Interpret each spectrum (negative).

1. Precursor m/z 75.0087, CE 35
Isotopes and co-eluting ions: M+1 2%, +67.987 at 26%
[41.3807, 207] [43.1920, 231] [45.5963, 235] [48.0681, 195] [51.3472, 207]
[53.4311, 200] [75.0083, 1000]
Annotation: Ion formula probably C2H3O3-. A better scan would help confirm this. Much of the strong signal is not assigned to this ion. RT 3.6 min.

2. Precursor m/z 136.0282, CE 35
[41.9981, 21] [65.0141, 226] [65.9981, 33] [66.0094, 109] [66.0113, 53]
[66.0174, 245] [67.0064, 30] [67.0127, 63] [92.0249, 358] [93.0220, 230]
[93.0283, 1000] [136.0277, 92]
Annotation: Not annotated. The spectrum may be mixed. RT 4.4 min.

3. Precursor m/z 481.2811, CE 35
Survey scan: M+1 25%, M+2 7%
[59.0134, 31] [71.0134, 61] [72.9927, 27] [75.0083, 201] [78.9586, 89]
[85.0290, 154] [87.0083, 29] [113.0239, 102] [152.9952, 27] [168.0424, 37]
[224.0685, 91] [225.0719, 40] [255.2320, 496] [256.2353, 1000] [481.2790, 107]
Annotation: Small ions: 113.0239 C5H5O3-, 85.0290 C4H5O2-, 75.0083 C2H3O3-, 71.0134 C3H3O2-. RT 5.5 min.

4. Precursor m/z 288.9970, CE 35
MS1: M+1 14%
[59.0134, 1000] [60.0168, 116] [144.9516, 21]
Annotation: Small ions: 59.0134 C2H3O2-. Tentative formulas, best first: C6H10O11P- (score 0.63, explains 52%). The first would be C6H11O11P as [M-H]-. RT 5.5 min.

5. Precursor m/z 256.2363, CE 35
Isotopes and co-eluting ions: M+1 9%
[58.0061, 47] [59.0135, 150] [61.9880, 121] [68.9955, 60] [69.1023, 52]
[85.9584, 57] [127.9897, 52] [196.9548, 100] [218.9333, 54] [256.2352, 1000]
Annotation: The ion is C16H31O2-. The selected precursor is its M+1 isotope peak. RT 5.1 min.

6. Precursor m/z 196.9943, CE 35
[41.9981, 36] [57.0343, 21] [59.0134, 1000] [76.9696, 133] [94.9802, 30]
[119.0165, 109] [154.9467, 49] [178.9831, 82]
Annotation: Tentative formulas, best first: C5H9O4S2- (score 0.61, explains 72%). The first would be C5H10O4S2 as [M-H]-. Assuming C5H9O4S2-: assigned ions: 178.9831 C5H7O3S2-, 154.9467 C2H3O4S2-, 119.0165 C4H7O2S-, 76.9696 CHO2S-, 59.0134 C2H3O2-. RT 5.8 min.

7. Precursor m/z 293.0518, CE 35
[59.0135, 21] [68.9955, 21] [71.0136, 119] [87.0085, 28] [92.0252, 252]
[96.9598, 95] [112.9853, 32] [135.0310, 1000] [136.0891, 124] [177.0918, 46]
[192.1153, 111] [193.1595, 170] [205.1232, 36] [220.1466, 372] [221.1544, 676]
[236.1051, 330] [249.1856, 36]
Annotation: Small ions: 135.0310 C5H3N4O-, 92.0252 C4H2N3-, 71.0136 C3H3O2-. The spectrum may be mixed. RT 4.4 min.

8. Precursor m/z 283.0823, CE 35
[49.9427, 74] [57.0343, 105][C3H5O-] [59.0134, 377][C2H3O2-] [61.9967, 85] [71.0135, 227][C3H3O2-]
[75.0085, 189][C2H3O3-] [80.9165, 180] [85.0291, 412][C4H5O2-] [87.0086, 127][C3H3O3-] [92.9276, 723]
[94.9247, 695] [95.0136, 119][C5H3O2-] [99.0083, 182][C4H3O3-] [107.0498, 1000][C7H7O-] [113.0239, 621][C5H5O3-]
[145.1713, 81] [155.0685, 76] [160.8647, 89] [212.1159, 91] [218.2343, 76]
[250.0750, 86] [252.1196, 92]
Annotation: [M-H]- of C13H16O7; probably P-cresol glucuronide, Cc1ccc(OC2OC(C(=O)O)C(O)C(O)C2O)cc1 or a near isomer. Estimated probability 0.74. The spectrum may be mixed. RT 6.2 min.
Chance of each structure for C13H16O7 [M-H]-: P-cresol glucuronide, Cc1ccc(OC2OC(C(=O)O)C(O)C(O)C2O)cc1 (17%) | 3,4,5-trihydroxy-6-(3-methylphenoxy)oxane-2-carboxylic acid, Cc1cccc(OC2OC(C(=O)O)C(O)C(O)C2O)c1 (in silico) (5%) | something else (78%)

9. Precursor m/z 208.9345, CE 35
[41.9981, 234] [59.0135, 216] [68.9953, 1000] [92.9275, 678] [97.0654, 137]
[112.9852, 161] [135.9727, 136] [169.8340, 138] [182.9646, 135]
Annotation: No annotation. RT 6.5 min.

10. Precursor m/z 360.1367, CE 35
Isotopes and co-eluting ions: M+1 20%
[59.0137, 50][C2H3O2-] [79.9572, 39] [80.9168, 42] [178.0314, 29] [190.0309, 179][C10H5FNO2-]
[191.0387, 181][C10H6FNO2-•] [192.0338, 48] [197.0356, 33] [203.0261, 97] [204.0464, 690][C11H7FNO2-]
[205.0415, 80][C10H6FN2O2-] [205.0529, 35] [211.0518, 33] [212.0589, 89] [217.0416, 76][C11H6FN2O2-]
[219.0573, 60][C11H8FN2O2-] [232.0651, 223][C12H9FN2O2-•] [274.0995, 30] [275.1072, 1000][C16H16FO3- (C2H3N3O lost)] [276.1148, 303][C14H15FN3O2- (C4H4O2 lost)]
[316.1465, 372] [360.1367, 59][C18H19FN3O4- precursor]
Annotation: [M-H]- of C18H20FN3O4; best candidate, uncertain: Levofloxacin, CC1COc2c(N3CCN(C)CC3)c(F)cc3c(=O)c(C(=O)O)cn1c23. Class: Quinolines and derivatives. Estimated probability 0.64. RT 2.3 min.
Chance of each structure for C18H20FN3O4 [M-H]-: Levofloxacin, CC1COc2c(N3CCN(C)CC3)c(F)cc3c(=O)c(C(=O)O)cn1c23 (64%) | CC1CN(c2c(F)cc3c(=O)c(C(=O)O)cn(C4CC4)c3c2O)CCN1 (7%) | CC1CN(c2c(F)cc3c(=O)c(C(=O)O)cn4c3c2OCC4C)CCN1 (6%) | something else (23%)

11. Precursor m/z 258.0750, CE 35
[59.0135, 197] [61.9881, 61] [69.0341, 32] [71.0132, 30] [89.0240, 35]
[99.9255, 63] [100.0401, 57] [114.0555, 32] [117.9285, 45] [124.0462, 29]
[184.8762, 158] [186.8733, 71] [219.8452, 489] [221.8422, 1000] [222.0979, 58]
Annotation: Small ions: 100.0401 C4H6NO2-, 59.0135 C2H3O2-. The spectrum may be mixed. RT 6.4 min.

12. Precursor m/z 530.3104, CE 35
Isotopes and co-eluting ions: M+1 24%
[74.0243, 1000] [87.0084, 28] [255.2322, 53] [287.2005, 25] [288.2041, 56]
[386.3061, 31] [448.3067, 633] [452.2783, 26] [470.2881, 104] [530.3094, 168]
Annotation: Neutral losses: C2H4O2 to 470.2881. Small ions: 74.0243 C2H4NO2-. Possible markers: 74.0243 (glycinate). RT 5.8 min.

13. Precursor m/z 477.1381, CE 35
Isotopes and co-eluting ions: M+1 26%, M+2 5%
[173.0212, 37] [189.1277, 72][C13H17O-] [257.1148, 73][C14H18NaO3-] [275.1252, 338][C14H20NaO4-] [301.1046, 1000][C15H18NaO5-]
[302.1080, 41] [477.1363, 24][C21H26NaO11- precursor]
Annotation: Ion C21H26NaO11-, likely [M+Na-2H]- of C21H28O11; structure open. This ion alone may not settle the call. Estimated probability 0.89. RT 6.6 min.

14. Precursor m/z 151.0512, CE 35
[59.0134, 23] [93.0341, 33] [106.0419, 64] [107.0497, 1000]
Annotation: Ion C7H7N2O2-, likely [M-H]- of C7H8N2O2; structure open. The spectrum may be mixed. RT 3.7 min.

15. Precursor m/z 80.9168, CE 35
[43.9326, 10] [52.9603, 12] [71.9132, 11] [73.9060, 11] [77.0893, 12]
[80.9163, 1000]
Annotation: Reads as inorganic or metal-containing ion. Estimated probability 0.65. RT 2.8 min.

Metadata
Organism: Homo sapiens
MS platform: Thermo Orbitrap Fusion Lumos Tribrid
Study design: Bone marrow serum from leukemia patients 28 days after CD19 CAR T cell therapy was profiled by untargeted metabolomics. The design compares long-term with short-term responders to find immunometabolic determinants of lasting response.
Material: bone marrow serum
Method: HILIC negative
Clinical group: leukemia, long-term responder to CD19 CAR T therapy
Time: day 28 after CAR T infusion
Treatment: CD19 CAR T cell therapy
Data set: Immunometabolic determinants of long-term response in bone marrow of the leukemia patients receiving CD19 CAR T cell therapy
